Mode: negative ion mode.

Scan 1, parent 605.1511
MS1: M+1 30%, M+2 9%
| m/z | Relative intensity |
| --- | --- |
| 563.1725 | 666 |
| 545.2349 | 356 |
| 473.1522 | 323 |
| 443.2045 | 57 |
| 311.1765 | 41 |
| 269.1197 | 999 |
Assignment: Tentative composition C28H29O15-. A better scan would help confirm this. Much of the strong signal is not assigned to this ion. RT = 53.7 min Energy setting: 35.

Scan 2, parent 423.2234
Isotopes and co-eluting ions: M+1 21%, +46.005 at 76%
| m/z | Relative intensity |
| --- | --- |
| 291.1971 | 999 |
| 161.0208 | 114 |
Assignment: Tentative composition C19H35O10-. Another ion of the same compound would help confirm this. RT = 53.8 min Energy setting: 35.
Assigned peaks: 291.1971 C18H27O3- (CH8O7 lost)

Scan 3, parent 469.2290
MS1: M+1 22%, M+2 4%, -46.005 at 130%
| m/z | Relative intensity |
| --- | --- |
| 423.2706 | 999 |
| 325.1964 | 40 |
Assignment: Tentative composition C20H37O12-. A better scan would help confirm this. Much of the strong signal is not assigned to this ion. RT = 53.9 min Energy setting: 35.

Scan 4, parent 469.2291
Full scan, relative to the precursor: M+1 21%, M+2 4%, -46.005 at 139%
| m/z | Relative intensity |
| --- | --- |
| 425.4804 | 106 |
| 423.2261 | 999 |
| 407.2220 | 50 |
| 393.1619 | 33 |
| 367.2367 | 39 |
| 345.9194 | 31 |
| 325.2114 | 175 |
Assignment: Candidate ion formulas, none certain: C23H38N2O4PS-, score 0.09. RT = 54.0 min Energy setting: 35.

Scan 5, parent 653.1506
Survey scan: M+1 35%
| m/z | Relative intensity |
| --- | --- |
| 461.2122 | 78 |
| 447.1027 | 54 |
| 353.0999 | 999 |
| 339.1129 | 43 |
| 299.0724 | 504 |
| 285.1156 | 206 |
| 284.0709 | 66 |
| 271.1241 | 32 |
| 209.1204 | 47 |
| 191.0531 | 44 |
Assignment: Tentative composition C32H28F3N4O4S2-. A better scan would help confirm this. RT = 54.2 min Energy setting: 35.
Possible structures for C32H29F3N4O4S2 [M-H]- (probability): CCCCc1nn(-c2ccccc2C(F)(F)F)c(=O)n1Cc1ccc(-c2ccccc2S(=O)(=O)NC(=O)c2sccc2C)cc1: 11%; CCCCc1nn(-c2ccccc2C(F)(F)F)c(=O)n1Cc1ccc(-c2ccccc2S(=O)(=O)NC(=O)c2ccc(C)s2)cc1: 8%; other: 81%

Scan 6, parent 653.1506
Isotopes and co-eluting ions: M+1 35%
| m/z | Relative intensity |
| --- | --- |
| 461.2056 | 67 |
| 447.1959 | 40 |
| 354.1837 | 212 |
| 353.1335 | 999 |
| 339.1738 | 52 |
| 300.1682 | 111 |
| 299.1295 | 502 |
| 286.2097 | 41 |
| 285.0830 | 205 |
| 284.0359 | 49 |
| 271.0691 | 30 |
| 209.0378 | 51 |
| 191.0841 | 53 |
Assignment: Tentative composition C32H28F3N4O4S2-. A better scan would help confirm this. RT = 54.2 min Energy setting: 35.
Assigned peaks: 461.2056 C28H27F2N2O2- (C4HFN2O2S2 lost); 191.0841 C7H12FN2O3-
Possible structures for C32H29F3N4O4S2 [M-H]- (probability): CCCCc1nn(-c2ccccc2C(F)(F)F)c(=O)n1Cc1ccc(-c2ccccc2S(=O)(=O)NC(=O)c2sccc2C)cc1: 11%; CCCCc1nn(-c2ccccc2C(F)(F)F)c(=O)n1Cc1ccc(-c2ccccc2S(=O)(=O)NC(=O)c2ccc(C)s2)cc1: 8%; other: 81%

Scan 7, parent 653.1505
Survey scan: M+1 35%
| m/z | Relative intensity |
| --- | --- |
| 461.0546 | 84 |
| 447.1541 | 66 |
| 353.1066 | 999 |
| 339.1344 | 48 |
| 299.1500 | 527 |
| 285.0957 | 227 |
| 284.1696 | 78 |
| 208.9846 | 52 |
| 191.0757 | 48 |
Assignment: Tentative composition C32H28F3N4O4S2-. A better scan would help confirm this. RT = 54.3 min Energy setting: 35.
Possible structures for C32H29F3N4O4S2 [M-H]- (probability): CCCCc1nn(-c2ccccc2C(F)(F)F)c(=O)n1Cc1ccc(-c2ccccc2S(=O)(=O)NC(=O)c2sccc2C)cc1: 11%; CCCCc1nn(-c2ccccc2C(F)(F)F)c(=O)n1Cc1ccc(-c2ccccc2S(=O)(=O)NC(=O)c2ccc(C)s2)cc1: 8%; other: 81%

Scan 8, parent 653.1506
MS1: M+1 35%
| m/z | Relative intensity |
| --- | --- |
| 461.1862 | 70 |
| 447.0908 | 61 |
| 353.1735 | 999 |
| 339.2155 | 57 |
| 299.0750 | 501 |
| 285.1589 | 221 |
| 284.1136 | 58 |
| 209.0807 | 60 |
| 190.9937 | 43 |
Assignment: Tentative composition C32H28F3N4O4S2-. A better scan would help confirm this. RT = 54.3 min Energy setting: 35.

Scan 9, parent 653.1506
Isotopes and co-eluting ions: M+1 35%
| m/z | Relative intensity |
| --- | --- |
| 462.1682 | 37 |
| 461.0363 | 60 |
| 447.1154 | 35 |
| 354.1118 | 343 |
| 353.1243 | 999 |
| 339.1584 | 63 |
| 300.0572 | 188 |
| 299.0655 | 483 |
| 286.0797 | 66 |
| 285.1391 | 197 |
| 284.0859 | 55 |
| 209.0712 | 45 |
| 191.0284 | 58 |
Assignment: Tentative composition C32H28F3N4O4S2-. A better scan would help confirm this. RT = 54.3 min Energy setting: 35.
Possible structures for C32H29F3N4O4S2 [M-H]- (probability): CCCCc1nn(-c2ccccc2C(F)(F)F)c(=O)n1Cc1ccc(-c2ccccc2S(=O)(=O)NC(=O)c2sccc2C)cc1: 19%; CCCCc1nn(-c2ccccc2C(F)(F)F)c(=O)n1Cc1ccc(-c2ccccc2S(=O)(=O)NC(=O)c2ccc(C)s2)cc1: 6%; other: 75%

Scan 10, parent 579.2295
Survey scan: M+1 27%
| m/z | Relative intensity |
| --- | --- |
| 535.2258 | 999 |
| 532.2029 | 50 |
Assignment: Candidate ion formulas, none certain: C38H31N2O4-, score 0.10. RT = 54.6 min Energy setting: 35.

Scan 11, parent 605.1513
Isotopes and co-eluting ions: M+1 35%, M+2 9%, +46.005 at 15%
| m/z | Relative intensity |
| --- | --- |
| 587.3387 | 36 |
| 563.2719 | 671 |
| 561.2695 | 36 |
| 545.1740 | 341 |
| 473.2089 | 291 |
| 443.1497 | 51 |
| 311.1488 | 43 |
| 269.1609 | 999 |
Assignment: Tentative composition C28H29O15-. A better scan would help confirm this. Much of the strong signal is not assigned to this ion. RT = 54.6 min Energy setting: 35.

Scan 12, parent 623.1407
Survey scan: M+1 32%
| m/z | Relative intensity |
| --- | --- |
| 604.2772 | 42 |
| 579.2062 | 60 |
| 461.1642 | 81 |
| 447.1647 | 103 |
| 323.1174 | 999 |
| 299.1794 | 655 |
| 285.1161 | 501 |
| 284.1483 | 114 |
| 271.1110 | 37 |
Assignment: Tentative composition C31H27O14-. A better scan would help confirm this. Much of the strong signal is not assigned to this ion. RT = 54.7 min Energy setting: 35.

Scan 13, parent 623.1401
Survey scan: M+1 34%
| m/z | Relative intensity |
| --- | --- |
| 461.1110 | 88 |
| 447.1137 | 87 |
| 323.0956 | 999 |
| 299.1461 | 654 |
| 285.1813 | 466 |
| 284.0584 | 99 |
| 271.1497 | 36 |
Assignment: Tentative composition C31H27O14-. A better scan would help confirm this. RT = 54.8 min Energy setting: 35.

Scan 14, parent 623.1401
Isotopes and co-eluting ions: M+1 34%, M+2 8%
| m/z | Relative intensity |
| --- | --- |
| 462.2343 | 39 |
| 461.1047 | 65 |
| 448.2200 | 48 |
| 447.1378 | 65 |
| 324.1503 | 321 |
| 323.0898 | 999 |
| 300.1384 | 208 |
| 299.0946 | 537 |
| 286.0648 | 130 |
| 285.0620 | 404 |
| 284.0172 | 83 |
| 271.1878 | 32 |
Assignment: Tentative composition C31H27O14-. A better scan would help confirm this. RT = 54.9 min Energy setting: 35.

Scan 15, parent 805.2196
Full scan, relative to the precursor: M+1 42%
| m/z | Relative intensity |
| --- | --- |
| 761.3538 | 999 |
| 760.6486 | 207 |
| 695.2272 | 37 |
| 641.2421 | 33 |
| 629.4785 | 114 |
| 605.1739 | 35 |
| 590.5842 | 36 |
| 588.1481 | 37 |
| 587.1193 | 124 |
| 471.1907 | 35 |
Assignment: Tentative composition C37H41O20-. A better scan would help confirm this. Much of the strong signal is not assigned to this ion. RT = 54.9 min Energy setting: 35.

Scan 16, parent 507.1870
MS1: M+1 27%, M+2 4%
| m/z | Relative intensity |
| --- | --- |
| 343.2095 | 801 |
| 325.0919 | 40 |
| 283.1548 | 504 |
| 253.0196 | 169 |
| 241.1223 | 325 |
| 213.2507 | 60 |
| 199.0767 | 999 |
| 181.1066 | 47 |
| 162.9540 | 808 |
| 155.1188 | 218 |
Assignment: Tentative composition C25H31O11-. RT = 54.9 min Energy setting: 35.

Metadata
Listed for the study as a whole: Petroselinum crispum, blank sample
Acquired on: LTQ-FT (Thermo Fisher Scientific)
Sample metadata: treatment: greenhouse grown, 15N labeled; tissue: shoot; cultivar: Paramount; organism: Petroselinum crispum
Project: LC-MS analysis of parsley
Accession: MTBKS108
